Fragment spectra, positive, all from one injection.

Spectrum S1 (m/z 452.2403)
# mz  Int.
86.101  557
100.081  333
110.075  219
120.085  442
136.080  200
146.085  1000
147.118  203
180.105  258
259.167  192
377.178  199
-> Tentative composition C22H34N3O7+. Much of the strong signal is not assigned to this ion. Retention time: 217 s.

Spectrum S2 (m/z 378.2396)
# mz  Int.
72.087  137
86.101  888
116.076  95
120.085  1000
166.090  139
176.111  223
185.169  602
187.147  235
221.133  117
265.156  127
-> Tentative composition C20H32N3O4+. Much of the strong signal is not assigned to this ion. Retention time: 218 s.

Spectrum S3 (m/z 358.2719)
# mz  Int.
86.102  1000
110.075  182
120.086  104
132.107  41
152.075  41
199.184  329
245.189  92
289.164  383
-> Tentative composition C18H36N3O4+. Much of the strong signal is not assigned to this ion. Retention time: 218 s.

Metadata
Organism or sample type: Mus musculus
MS platform: impact
Study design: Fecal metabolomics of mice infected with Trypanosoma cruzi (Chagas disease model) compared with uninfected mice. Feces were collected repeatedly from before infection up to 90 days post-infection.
Time: day 90 post-infection
Infection phase: post
Latitude and longitude as deposited: 32.84 N, 117.26 W
Extract: 50% methanol
Material: feces
Health: healthy
Treatment: uninfected control
Method: LC-MS C18 positive ESI, maXis Impact
